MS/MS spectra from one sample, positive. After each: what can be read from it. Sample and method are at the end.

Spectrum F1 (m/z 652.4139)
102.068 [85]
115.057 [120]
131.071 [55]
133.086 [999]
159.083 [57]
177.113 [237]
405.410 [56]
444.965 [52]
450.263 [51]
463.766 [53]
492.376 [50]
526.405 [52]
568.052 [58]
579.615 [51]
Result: [M+NH4]+ of C28H58O15, probably HO-PEG14-OH, OCCOCCOCCOCCOCCOCCOCCOCCOCCOCCOCCOCCOCCOCCO. A better scan would help confirm this. (p = 0.72). Retention 2.4 min.
Structure candidates for C28H58O15 [M+NH4]+, most likely first: 0.72 HO-PEG14-OH, OCCOCCOCCOCCOCCOCCOCCOCCOCCOCCOCCOCCOCCOCCO; 0.28 not listed
Fragment ions: 131.071 C6H11O3+; 133.086 C6H13O3+; 177.113 C8H17O4+

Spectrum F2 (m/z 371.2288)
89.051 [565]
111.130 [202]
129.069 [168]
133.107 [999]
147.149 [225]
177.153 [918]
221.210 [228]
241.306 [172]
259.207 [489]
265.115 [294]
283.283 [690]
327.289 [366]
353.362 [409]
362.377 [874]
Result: The ion is C16H35O9+. A better scan would help confirm this. Some main peaks are unassigned, so the spectrum may be mixed. Retention 2.4 min.

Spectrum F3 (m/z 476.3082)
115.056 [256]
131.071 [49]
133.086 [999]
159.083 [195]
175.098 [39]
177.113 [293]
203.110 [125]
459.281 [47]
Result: [M+NH4]+ of C20H42O11, probably decaethylene glycol, OCCOCCOCCOCCOCCOCCOCCOCCOCCOCCO. A better scan would help confirm this. (p = 0.72). Retention 2.5 min.
Structure candidates for C20H42O11 [M+NH4]+, most likely first: 0.72 decaethylene glycol, OCCOCCOCCOCCOCCOCCOCCOCCOCCOCCO; 0.28 not listed
Fragment ions: 131.071 C6H11O3+; 133.086 C6H13O3+; 177.113 C8H17O4+; 459.281 C20H43O11+

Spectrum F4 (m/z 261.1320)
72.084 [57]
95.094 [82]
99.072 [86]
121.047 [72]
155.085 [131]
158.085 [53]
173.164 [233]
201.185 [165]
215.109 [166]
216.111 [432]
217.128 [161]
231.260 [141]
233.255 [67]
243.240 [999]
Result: Tentative composition C10H22NaO6+. A better scan would help confirm this. Some main peaks are unassigned, so the spectrum may be mixed. Retention 2.5 min.

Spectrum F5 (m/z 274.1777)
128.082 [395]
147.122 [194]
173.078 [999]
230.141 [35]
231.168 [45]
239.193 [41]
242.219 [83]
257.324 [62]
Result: Tentative composition C12H24N3O4+. A better scan would help confirm this. Retention 2.6 min.

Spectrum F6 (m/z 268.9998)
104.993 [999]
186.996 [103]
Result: Probably not a sample metabolite as such: salt cluster ion, C6H9O6Na4+. A better scan would help confirm this. (p = 0.95). Retention 2.7 min.

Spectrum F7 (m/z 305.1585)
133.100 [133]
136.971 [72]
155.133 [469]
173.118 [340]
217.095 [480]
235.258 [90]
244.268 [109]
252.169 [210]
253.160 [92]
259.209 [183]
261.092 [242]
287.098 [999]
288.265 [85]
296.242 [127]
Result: Tentative composition C12H26NaO7+. This ion alone may not settle the call. Some main peaks are unassigned, so the spectrum may be mixed. Retention 2.7 min.

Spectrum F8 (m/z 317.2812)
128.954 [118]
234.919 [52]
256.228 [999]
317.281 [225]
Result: Ion C17H37N2O3+, likely [M+H]+ of C17H36N2O3; structure open. A better scan would help confirm this. (p = 0.76). Retention 2.8 min.
Structure candidates for C17H36N2O3 [M+H]+, most likely first: 0.06 O=C(CCCCCCCCCCCO)NCCCNCCO (in silico); 0.06 CCCCCCCCCC(O)CC(=O)NCCCNCCO (in silico); 0.88 not listed
Fragment ions: 256.228 C15H30NO2+; 317.281 precursor

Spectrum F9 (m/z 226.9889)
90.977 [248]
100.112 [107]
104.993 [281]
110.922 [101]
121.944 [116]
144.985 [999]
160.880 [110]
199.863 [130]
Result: Reads as inorganic or metal-containing ion. (p = 0.80). Retention 2.8 min.

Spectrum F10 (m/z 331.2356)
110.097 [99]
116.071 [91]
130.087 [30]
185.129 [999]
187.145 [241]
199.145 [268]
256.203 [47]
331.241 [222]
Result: Low-mass fragments fit 116.071 C5H10NO2+, 110.097 C7H12N+. Tentative formulas, best first: C15H31N4O4+ 0.18. Retention 2.8 min.

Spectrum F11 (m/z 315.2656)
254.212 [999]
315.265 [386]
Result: Tentative formulas, best first: C17H35N2O3+ 0.53. Top candidate: [M+H]+ of C17H34N2O3. Retention 2.9 min.

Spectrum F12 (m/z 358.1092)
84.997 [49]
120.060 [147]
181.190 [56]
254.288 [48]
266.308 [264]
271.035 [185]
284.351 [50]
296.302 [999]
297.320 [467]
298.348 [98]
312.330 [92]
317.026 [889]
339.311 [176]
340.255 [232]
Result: Tentative composition C16H22Cl2N3O2+. A better scan would help confirm this. Some main peaks are unassigned, so the spectrum may be mixed. Retention 2.9 min.

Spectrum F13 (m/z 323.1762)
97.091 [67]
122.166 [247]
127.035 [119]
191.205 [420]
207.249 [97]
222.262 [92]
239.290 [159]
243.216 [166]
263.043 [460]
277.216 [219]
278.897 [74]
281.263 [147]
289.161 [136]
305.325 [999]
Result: Tentative composition C20H23N2O2+. A better scan would help confirm this. Some main peaks are unassigned, so the spectrum may be mixed. Retention 3.0 min.

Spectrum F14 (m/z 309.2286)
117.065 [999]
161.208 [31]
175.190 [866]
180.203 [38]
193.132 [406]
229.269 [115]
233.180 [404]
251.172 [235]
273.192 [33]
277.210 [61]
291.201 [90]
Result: Tentative composition C15H33O6+. A better scan would help confirm this. Some main peaks are unassigned, so the spectrum may be mixed. Retention 3.0 min.

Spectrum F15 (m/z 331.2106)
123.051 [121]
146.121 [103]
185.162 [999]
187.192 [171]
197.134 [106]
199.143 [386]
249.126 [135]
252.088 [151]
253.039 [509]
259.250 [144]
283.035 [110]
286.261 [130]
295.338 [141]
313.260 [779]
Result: Tentative composition C15H32NaO6+. This ion alone may not settle the call. Some main peaks are unassigned, so the spectrum may be mixed. Retention 3.0 min.

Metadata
Sample origin: Homo sapiens
Acquired on: LTQ Orbitrap Velos
Treatment: viral protein S plasmid
Strain: HEK293T
Material: cells
Time: 48 h
Data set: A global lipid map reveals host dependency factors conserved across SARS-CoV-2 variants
